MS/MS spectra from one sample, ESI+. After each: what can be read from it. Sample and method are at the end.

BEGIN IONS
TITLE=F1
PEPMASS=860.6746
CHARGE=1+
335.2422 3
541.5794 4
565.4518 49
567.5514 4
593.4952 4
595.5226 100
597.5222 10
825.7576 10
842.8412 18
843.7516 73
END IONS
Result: Tentative composition C55H90NO6+. Eluted at 24.9 min.

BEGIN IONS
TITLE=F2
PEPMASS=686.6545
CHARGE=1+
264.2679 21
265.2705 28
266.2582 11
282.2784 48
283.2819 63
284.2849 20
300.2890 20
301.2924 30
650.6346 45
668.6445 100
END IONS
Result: Tentative composition C42H86NO5+. The selected precursor is its M+2 isotope peak. Eluted at 24.9 min.

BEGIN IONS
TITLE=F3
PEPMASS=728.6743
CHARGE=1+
264.2681 37 C18H34N+
282.2787 83 C18H36NO+
292.2996 46 C20H38N+
293.2833 21 C20H37O+
300.2893 29 C18H38NO2+
310.3101 100 C20H40NO+
328.3204 37 C20H42NO2+
674.6434 39 C44H84NO3+ loss of 3 H2O
692.6546 71 C44H86NO4+ loss of 2 H2O
710.6647 87 C44H88NO5+ loss of H2O
END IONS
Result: A weak lead: Cer 44:0;O5, C44H89NO6, [M+H]+. Estimated probability 0.56. Eluted at 24.9 min.

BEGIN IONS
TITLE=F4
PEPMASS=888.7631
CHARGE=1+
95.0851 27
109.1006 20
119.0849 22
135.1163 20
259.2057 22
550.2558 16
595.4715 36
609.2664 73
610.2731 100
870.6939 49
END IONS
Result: Small ions: 135.1163 C10H15+, 119.0849 C9H11+, 109.1006 C8H13+, 95.0851 C7H11+. Eluted at 24.9 min.

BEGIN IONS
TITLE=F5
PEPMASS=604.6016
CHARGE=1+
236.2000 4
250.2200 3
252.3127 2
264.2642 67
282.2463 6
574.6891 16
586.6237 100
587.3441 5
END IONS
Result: The ion is C40H78NO2+. A better scan would help confirm this. Some main peaks are unassigned, so the spectrum may be mixed. Eluted at 25.0 min.

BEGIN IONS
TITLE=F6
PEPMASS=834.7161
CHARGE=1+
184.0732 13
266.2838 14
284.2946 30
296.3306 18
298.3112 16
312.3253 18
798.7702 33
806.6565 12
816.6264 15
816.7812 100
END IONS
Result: Not annotated. Eluted at 25.0 min.

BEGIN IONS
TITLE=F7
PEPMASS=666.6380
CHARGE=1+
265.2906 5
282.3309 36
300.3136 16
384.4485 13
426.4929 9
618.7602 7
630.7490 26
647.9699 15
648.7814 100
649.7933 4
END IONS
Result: Tentative composition C42H84NO4+. A better scan would help confirm this. Some main peaks are unassigned, so the spectrum may be mixed. Eluted at 25.0 min.

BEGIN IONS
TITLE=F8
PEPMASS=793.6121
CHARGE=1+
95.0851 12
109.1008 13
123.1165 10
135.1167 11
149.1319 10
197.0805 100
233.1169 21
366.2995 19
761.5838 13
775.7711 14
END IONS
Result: Small ions: 149.1319 C11H17+, 135.1167 C10H15+, 123.1165 C9H15+, 109.1008 C8H13+, 95.0851 C7H11+. Eluted at 25.0 min.

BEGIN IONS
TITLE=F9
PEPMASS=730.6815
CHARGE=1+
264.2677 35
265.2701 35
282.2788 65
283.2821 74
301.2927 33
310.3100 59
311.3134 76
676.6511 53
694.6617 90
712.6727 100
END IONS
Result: Tentative composition C44H90NO6+. The selected precursor is its M+2 isotope peak. Eluted at 25.0 min.

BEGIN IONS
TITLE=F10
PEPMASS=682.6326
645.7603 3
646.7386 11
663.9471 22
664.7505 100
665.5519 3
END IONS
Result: Tentative composition C42H84NO5+. Some main peaks are unassigned, so the spectrum may be mixed. Eluted at 25.0 min.

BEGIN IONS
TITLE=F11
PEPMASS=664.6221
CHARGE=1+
263.2365 12 C18H31O+
264.2679 18 C18H34N+
265.2519 32 C18H33O+
280.2627 52 C18H34NO+
282.2785 18 C18H36NO+
310.2734 10 C19H36NO2+
354.3724 20 C23H48NO+
618.6173 21 C41H80NO2+ loss of CH2O2
646.6091 38 C42H80NO3+ loss of H2O
664.6218 100 C42H82NO4+ (precursor)
END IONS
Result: Probably Cer 42:2;O3, C42H81NO4, as [M+H]+. Estimated probability 0.86. Eluted at 25.0 min.

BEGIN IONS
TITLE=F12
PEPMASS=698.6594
278.2835 10 C19H36N+
282.2786 13 C18H36NO+
296.2939 30 C19H38NO+
300.2894 6 C18H38NO2+
314.3049 13 C19H40NO2+
525.5424 5
644.6336 5 C43H82NO2+ loss of 3 H2O
662.6429 26 C43H84NO3+ loss of 2 H2O
679.6384 5
680.6533 100 C43H86NO4+ loss of H2O
END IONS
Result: A weak lead: Cer 43:0;O4, C43H87NO5, [M+H]+. Estimated probability 0.68. Eluted at 25.0 min.

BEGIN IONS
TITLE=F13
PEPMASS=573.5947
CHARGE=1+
95.0851 80 C7H11+
97.1008 53 C7H13+
109.1008 74 C8H13+
111.1165 39 C8H15+
121.1009 30 C9H13+
123.1165 51 C9H15+
135.1166 44 C10H15+
149.1323 40 C11H17+
153.0546 29
573.5985 100 C40H77O+ (precursor)
END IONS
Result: Likely formula C40H76O ([M+H]+, ion C40H77O+). Estimated probability 0.71. Eluted at 25.0 min.
Structure candidates, most likely first: tetraconta-16,23-dien-3-one, CCCCCCCCCCCCCCCCC=CCCCCCC=CCCCCCCCCCCCCC(=O)CC as [M+H]+ (32%); CC(=CC(O)C(O)C=C(C)CCCC(C)CCCC(C)CCCC(C)C)CCCC(C)CCCC(C)CCCC(C)C as [M+H-H2O]+ (7%); something else (61%)

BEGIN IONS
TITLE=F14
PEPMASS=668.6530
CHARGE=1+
264.2682 48 C18H34N+
265.2532 19
282.2788 74 C18H36NO+
300.2893 78 C18H38NO2+
301.2928 12
318.2997 31 C18H40NO3+
368.3882 21 C24H50NO+
632.6340 21 C42H82NO2+ loss of 2 H2O
650.6438 100 C42H84NO3+ loss of H2O
651.6476 48
END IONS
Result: Probably Cer 42:0;O3, C42H85NO4, as [M+H]+. Estimated probability 0.77. Eluted at 25.1 min.

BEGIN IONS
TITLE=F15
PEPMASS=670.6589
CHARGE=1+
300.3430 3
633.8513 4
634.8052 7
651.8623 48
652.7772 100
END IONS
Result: Tentative composition C42H86NO4+. The selected precursor is its M+2 isotope peak. Eluted at 25.1 min.

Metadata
Source given for the study: soil microbial community
Mass spectrometer: LTQ Orbitrap Velos Pro
Run details: method: LC-MS/MS positive mode, reversed-phase lipidomics; time: 10 min after wet-up; treatment: rewetting with water to 19% gravimetric water; material: arid grassland soil
Project: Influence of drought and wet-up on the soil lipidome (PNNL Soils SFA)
